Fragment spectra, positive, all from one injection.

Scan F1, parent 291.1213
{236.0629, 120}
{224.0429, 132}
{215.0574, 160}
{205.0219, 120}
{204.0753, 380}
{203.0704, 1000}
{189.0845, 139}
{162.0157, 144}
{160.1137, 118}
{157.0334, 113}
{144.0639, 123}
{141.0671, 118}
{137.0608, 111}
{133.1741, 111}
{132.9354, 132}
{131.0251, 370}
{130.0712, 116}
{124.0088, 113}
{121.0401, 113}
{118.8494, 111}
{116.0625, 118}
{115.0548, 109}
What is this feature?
Ion formula probably C16H19O5+. This scan alone may not settle the call. Some main peaks are unassigned, so the spectrum may be mixed. Elutes at 5.0 min.

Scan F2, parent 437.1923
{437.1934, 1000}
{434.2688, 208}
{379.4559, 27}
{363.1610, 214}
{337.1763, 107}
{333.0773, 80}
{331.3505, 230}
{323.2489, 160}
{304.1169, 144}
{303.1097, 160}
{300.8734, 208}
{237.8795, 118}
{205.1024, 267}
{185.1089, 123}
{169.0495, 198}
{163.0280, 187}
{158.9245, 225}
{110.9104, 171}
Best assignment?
Ion formula probably C24H30NaO6+. This scan alone may not settle the call. Some main peaks are unassigned, so the spectrum may be mixed. Elutes at 5.3 min.

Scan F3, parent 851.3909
{807.9988, 169}
{787.3731, 92}
{696.1329, 77}
{566.1468, 90}
{490.7520, 88}
{454.1989, 80}
{453.1706, 86}
{451.9481, 90}
{442.1473, 151}
{439.2034, 119}
{438.2012, 274}
{437.3434, 96}
{437.2481, 163}
{437.1945, 1000}
{388.0803, 80}
{383.8027, 75}
{366.7350, 75}
{307.1684, 88}
{303.1288, 90} (C10H23O10+)
{232.9259, 79}
{187.1808, 75}
{173.9916, 90}
Which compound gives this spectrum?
Ion formula probably C48H60NaO12+. This scan alone may not settle the call. (p = 0.75). Elutes at 5.4 min.
Possible structures for C24H30O6 [2M+Na]+ (probability): Eplerenone, COC(=O)C1CC2=CC(=O)CCC2(C)C23OC2CC2(C)C(CCC24CCC(=O)O4)C13, p=0.30 | other, p=0.70

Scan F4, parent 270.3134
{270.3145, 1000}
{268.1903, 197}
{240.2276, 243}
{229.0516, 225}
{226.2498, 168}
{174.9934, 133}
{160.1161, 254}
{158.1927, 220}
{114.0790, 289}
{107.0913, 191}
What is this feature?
Ion formula probably C18H40N+. This scan alone may not settle the call. Some main peaks are unassigned, so the spectrum may be mixed. Elutes at 5.5 min.

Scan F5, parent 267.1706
{238.1436, 41}
{223.8580, 81}
{216.9351, 98}
{207.2257, 67}
{187.0828, 148}
{169.0185, 77}
{138.8467, 31}
{118.9990, 112}
{100.9832, 77}
{98.9835, 1000} (H4O4P+)
What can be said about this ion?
Ion formula probably C12H28O4P+. Class: Organic phosphoric acids and derivatives. (p = 0.66). Elutes at 5.8 min.
Possible structures for C12H27O4P [M+H]+ (probability): Tributyl phosphate, CCCCOP(=O)(OCCCC)OCCCC, p=0.13 | other, p=0.87

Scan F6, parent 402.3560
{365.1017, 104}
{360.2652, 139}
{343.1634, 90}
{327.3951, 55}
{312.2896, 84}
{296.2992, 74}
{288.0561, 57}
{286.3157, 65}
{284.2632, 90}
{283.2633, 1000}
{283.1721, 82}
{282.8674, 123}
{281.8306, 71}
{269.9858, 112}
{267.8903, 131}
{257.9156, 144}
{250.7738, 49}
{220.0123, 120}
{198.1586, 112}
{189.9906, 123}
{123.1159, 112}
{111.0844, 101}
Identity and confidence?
Ion formula probably C23H48NO4+. Some main peaks are unassigned, so the spectrum may be mixed. Elutes at 5.8 min.

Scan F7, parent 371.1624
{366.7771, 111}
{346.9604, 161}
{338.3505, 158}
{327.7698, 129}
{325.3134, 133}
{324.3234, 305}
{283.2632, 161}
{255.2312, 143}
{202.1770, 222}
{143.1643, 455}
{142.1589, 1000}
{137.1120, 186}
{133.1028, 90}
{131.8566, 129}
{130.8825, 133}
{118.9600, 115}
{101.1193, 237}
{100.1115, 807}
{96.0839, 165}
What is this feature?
By mass alone: 142.1589 C9H20N+, 100.1115 C6H14N+. Elutes at 6.1 min.

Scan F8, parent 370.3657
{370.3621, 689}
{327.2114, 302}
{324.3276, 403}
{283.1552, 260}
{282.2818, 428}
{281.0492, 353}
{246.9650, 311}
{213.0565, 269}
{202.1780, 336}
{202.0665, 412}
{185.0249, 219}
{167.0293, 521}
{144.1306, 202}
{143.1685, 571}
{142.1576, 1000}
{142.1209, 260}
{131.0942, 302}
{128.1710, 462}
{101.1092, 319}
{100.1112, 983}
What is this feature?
Mass differences fit C2H6O to 324.3276. By mass alone: 142.1576 C9H20N+, 101.1092 C5H13N2+, 100.1112 C6H14N+. Formula candidates: C23H48NO2+ (score 0.39, explains 48%). Elutes at 6.1 min.

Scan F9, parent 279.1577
{171.9656, 24}
{151.0359, 24}
{150.0493, 24}
{150.0274, 131}
{149.1145, 28}
{149.0230, 1000} (C8H5O3+)
{148.9979, 31}
{147.9841, 21}
{142.0570, 24}
{123.9255, 25}
{122.0296, 30}
{121.0284, 155} (C7H5O2+)
{111.8493, 24}
{107.9953, 21}
Annotation?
Ion C16H23O4+, likely [M+H]+ of C16H22O4; structure open. Class: Benzene and substituted derivatives. (p = 0.84). Elutes at 6.3 min.
Possible structures for C16H22O4 [M+H]+ (probability): Dibutyl phthalate, CCCCOC(=O)c1ccccc1C(=O)OCCCC, p=0.30 | Diisobutyl phthalate, CC(C)COC(=O)c1ccccc1C(=O)OCC(C)C, p=0.08 | Butyl isobutyl phthalate, CCCCOC(=O)c1ccccc1C(=O)OCC(C)C, p=0.04 | other, p=0.58

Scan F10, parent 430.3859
{387.1793, 86}
{371.1699, 102}
{351.1252, 99}
{339.3361, 104}
{336.3107, 63}
{325.3206, 66}
{324.3419, 84}
{319.3815, 145}
{317.0737, 140}
{313.2981, 289}
{312.2996, 424}
{311.2933, 1000} (C20H39O2+)
{309.8640, 140}
{297.7984, 89}
{295.0467, 86}
{277.1391, 135}
{271.1743, 109}
{203.1602, 102}
{154.0891, 63}
{144.1020, 107} (C7H14NO2+)
{110.8936, 36}
Which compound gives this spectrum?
Ion formula probably C25H52NO4+. This scan alone may not settle the call. (p = 0.80). Elutes at 6.3 min.

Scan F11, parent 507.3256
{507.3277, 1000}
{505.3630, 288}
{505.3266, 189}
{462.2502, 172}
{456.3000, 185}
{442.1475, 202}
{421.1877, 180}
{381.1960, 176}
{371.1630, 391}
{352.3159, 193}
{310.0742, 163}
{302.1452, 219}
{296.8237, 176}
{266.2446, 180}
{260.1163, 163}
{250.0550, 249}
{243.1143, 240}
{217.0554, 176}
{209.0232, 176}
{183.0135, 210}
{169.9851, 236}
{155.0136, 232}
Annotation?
Ion formula probably C29H47O7+. This scan alone may not settle the call. Some main peaks are unassigned, so the spectrum may be mixed. Elutes at 6.4 min.

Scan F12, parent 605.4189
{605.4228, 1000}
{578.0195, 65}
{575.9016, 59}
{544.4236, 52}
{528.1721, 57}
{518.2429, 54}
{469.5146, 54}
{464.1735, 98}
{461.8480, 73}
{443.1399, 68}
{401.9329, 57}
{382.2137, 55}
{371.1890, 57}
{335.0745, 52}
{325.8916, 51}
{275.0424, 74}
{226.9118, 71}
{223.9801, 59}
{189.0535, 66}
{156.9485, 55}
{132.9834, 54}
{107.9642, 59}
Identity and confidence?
Ion formula probably C30H62NaO10+. This ion alone may not settle the call. Elutes at 6.4 min.

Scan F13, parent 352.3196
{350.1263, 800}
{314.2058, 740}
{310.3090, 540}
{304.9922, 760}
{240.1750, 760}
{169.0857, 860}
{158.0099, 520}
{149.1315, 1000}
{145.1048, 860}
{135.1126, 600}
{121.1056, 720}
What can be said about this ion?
Ion formula probably C22H42NO2+. This scan alone may not settle the call. Some main peaks are unassigned, so the spectrum may be mixed. Elutes at 6.9 min.

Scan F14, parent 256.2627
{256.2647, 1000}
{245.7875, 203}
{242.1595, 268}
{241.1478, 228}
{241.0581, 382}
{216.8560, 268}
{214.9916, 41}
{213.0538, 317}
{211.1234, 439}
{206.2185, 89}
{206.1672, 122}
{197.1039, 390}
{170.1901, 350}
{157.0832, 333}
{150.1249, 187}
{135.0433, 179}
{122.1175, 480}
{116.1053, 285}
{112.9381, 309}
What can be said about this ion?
Ion formula probably C16H34NO+. This scan alone may not settle the call. Some main peaks are unassigned, so the spectrum may be mixed. Elutes at 7.0 min.

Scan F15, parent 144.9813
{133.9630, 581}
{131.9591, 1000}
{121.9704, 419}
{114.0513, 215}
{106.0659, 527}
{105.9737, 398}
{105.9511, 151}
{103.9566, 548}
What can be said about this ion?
Likely inorganic or metal-containing ion. (p = 0.80). Elutes at 7.3 min.

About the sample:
Acquired on: maXis
Run type: standard
Method: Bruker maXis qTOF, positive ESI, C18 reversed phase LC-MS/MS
Title: NIH Natural Products Library
